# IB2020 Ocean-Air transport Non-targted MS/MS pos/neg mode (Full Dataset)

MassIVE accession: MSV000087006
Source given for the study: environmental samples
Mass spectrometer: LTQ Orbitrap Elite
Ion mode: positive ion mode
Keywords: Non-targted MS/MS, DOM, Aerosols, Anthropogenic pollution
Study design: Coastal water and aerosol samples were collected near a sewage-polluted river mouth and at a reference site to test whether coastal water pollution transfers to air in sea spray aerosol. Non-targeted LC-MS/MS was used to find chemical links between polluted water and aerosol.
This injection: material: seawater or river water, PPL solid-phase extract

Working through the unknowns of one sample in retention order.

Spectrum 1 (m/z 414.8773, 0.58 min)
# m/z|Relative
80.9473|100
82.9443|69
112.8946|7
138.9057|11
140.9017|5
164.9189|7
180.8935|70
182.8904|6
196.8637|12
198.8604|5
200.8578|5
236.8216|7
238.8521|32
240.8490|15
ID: Likely inorganic or metal-containing ion. Estimated probability 0.80.

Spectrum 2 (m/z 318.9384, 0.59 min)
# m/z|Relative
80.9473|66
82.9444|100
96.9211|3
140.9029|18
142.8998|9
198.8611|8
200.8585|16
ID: Likely inorganic or metal-containing ion. Estimated probability 0.80.

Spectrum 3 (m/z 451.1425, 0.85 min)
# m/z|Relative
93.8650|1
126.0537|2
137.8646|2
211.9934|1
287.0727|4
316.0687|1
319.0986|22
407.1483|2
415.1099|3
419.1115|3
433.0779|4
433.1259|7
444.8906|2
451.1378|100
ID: Losses from the precursor: C5H8O4 to 319.0986.

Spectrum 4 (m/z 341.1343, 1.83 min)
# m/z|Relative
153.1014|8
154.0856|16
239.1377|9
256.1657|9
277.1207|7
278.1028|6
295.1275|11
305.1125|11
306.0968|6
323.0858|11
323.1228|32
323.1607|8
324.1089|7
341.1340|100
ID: Composition C15H21N2O7+; not identified further. A better scan would help confirm this. Estimated probability 0.97.
Peaks:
- 153.1014 C8H13N2O+
- 154.0856 C8H12NO2+
- 239.1377 C12H19N2O3+
- 295.1275 C14H19N2O5+ (CH2O2 lost)
- 305.1125 C15H17N2O5+ (2 H2O lost)
- 306.0968 C15H16NO6+ (H2O + NH3 lost)
- 323.1228 C15H19N2O6+ (H2O lost)
- 341.1340 C15H21N2O7+ (precursor)

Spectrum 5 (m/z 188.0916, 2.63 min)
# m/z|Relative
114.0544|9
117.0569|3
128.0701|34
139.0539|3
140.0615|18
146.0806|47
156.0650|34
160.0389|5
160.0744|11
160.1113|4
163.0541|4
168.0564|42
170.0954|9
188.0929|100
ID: Tentative composition C8H14NO4+. Estimated probability 0.53.
Peaks:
- 114.0544 C5H8NO2+ (C3H6O2 lost)
- 128.0701 C6H10NO2+ (C2H4O2 lost)
- 146.0806 C6H12NO3+ (C2H2O lost)
- 156.0650 C7H10NO3+ (CH4O lost)
- 188.0929 C8H14NO4+ (precursor)

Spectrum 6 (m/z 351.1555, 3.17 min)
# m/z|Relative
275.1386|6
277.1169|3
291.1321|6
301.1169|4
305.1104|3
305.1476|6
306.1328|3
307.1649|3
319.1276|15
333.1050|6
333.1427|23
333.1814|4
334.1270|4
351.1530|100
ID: Tentative composition C17H23N2O6+. Estimated probability 0.75.
Peaks:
- 275.1386 C15H19N2O3+ (C2H4O3 lost)
- 277.1169 C14H17N2O4+ (C3H6O2 lost)
- 291.1321 C15H19N2O4+ (C2H4O2 lost)
- 301.1169 C16H17N2O4+ (CH6O2 lost)
- 305.1476 C16H21N2O4+ (CH2O2 lost)
- 306.1328 C16H20NO5+ (CH3NO lost)
- 307.1649 C16H23N2O4+ (CO2 lost)
- 319.1276 C16H19N2O5+ (CH4O lost)
- 333.1427 C17H21N2O5+ (H2O lost)
- 334.1270 C17H20NO6+ (NH3 lost)
- 351.1530 C17H23N2O6+ (precursor)

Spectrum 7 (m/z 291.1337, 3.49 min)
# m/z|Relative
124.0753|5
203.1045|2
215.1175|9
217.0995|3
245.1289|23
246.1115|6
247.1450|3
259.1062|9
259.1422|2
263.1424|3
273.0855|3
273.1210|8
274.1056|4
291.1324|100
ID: Composition C15H19N2O4+; not identified further.

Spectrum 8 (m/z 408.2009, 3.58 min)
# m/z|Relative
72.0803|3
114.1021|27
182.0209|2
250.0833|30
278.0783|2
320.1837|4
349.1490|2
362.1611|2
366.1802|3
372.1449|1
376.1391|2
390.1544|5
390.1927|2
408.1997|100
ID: Small ions: 114.1021 C5H12N3+, 72.0803 C4H10N+.
